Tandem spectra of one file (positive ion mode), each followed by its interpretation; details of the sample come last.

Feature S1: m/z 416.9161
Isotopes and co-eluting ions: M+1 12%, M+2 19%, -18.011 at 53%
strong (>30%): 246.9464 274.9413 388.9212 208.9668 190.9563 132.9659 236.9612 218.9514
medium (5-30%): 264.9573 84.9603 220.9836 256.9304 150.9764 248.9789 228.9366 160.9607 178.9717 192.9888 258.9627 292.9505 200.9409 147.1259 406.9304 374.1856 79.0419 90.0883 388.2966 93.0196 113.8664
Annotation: Likely inorganic or metal-containing ion. Elutes at 1.2 min. CE 60.

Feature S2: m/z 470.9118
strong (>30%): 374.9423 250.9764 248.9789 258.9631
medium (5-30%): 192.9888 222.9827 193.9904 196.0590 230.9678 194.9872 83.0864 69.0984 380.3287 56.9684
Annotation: Likely inorganic or metal-containing ion. Elutes at 1.3 min. CE 60.

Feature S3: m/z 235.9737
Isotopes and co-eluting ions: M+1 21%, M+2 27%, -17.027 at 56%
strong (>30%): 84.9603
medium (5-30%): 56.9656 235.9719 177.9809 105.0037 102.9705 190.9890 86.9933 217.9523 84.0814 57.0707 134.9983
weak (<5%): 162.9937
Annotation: Likely inorganic or metal-containing ion. Elutes at 1.3 min. CE 60.

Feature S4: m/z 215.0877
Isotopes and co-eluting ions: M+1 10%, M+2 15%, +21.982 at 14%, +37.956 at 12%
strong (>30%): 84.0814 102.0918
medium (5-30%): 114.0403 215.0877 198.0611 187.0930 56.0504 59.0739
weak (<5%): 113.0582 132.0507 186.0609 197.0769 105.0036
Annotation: Formula candidates: C5H15N2O7+ 0.31. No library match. Elutes at 1.3 min. CE 60.

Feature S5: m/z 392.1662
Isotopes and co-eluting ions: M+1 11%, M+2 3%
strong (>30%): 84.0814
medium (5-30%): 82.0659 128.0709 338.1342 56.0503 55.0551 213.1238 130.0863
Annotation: Formula candidates: C15H26N3O9+ 0.96. The first would be C15H25N3O9 as [M+H]+. Assuming C15H26N3O9+: peaks explained: 213.1238 C10H17N2O3+, 130.0863 C6H12NO2+, 128.0709 C6H10NO2+, 84.0814 C5H10N+, 82.0659 C5H8N+, 56.0503 C3H6N+, 55.0551 C4H7+. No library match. Elutes at 1.4 min. CE 60.

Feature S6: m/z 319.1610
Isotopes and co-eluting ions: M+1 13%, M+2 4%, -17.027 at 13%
strong (>30%): 70.0659 [C4H8N+]
medium (5-30%): 319.1607 [precursor] 116.0709 [C5H10NO2+] 60.0565 204.0978 [C7H14N3O4+ loss of C5H9NO2] 301.1500 175.1189 [C6H15N4O2+ loss of C6H8O4]
weak (<5%): 114.0668 [C4H8N3O+]
Annotation: Likely formula C12H22N4O6 ([M+H]+, ion C12H23N4O6+). Elutes at 1.4 min. CE 60.
Candidates for C12H22N4O6 [M+H]+, with the chance of each: Imidazolone A, NC(CCCN=C1NC(=O)C(CC(O)C(O)CO)N1)C(=O)O, p=21%; NC1=NC(CC(O)C(O)CO)C(=O)N1CCCC(N)C(=O)O, p=10%; NC(CCCN=C1NC(C(=O)O)CC(C(O)CO)N1)C(=O)O (in silico), p=3%; NC(CCCN=C1NCC(C(=O)C(O)C(O)CO)N1)C(=O)O (in silico), p=3%; not listed, p=63%

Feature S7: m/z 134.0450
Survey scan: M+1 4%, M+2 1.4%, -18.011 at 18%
strong (>30%): 74.0244 [C2H4NO2+ loss of C2H4O2] 88.0399 [C3H6NO2+ loss of CH2O2]
medium (5-30%): 74.9383 92.9487 75.9259 57.9358 70.0659 71.0499
weak (<5%): 92.9001 72.0816 115.9643
Annotation: Likely Aspartic acid, NC(CC(=O)O)C(=O)O (C4H7NO4, [M+H]+). Likely class: Carboxylic acids and derivatives. Elutes at 1.4 min. CE 60.
Candidates for C4H7NO4 [M+H]+, with the chance of each: Aspartic acid, NC(CC(=O)O)C(=O)O, p=90%; not listed, p=10%

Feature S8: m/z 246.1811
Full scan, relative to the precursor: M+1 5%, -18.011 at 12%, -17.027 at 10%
strong (>30%): 72.0815 [C4H10N+ loss of C7H14N2O3] 84.0814 [C5H10N+ loss of C6H14N2O3]
medium (5-30%): 70.0658 [C4H8N+ loss of C7H16N2O3] 100.0399 [C4H6NO2+ loss of C7H18N2O] 158.0813 [C7H12NO3+ loss of C4H12N2] 246.1809 [precursor] 98.9845 58.0660 [C3H8N+ loss of C8H16N2O3] 55.0551 [C4H7+ loss of C7H17N3O3] 229.1546 [C11H21N2O3+ loss of NH3] 81.0455 [C4H5N2+ loss of C7H19NO3] 100.0761 [C5H10NO+ loss of C6H14N2O2] 155.0815 84.0451 [C4H6NO+ loss of C7H18N2O2] 56.0503 [C3H6N+ loss of C8H18N2O3] 130.0861 [C6H12NO2+ loss of C5H12N2O] 72.9378 140.0705 61.0114 72.0452 [C3H6NO+ loss of C8H18N2O2] 55.9351 112.0395 [C5H6NO2+ loss of C6H18N2O] 112.0758 [C6H10NO+ loss of C5H14N2O2] 68.0503 [C4H6N+ loss of C7H18N2O3] 55.0188 [C3H3O+ loss of C8H21N3O2] 82.0293 [C4H4NO+ loss of C7H20N2O2] 101.0236 [C4H5O3+ loss of C7H19N3]
weak (<5%): 112.1123 [C7H14N+ loss of C4H10N2O3] 201.0867
Annotation: Ion formula probably C11H24N3O3+. Elutes at 1.6 min. CE 60.

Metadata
Sample origin: Rattus norvegicus
MS platform: Thermo Q Exactive Orbitrap
Material: feces
Time: 2 weeks
Dose: 100 mg/kg body weight
Health: CCl4-induced liver fibrosis
This injection: treatment: 40% CCl4 + corn oil(Two times each week); sample source: Sily
Dataset: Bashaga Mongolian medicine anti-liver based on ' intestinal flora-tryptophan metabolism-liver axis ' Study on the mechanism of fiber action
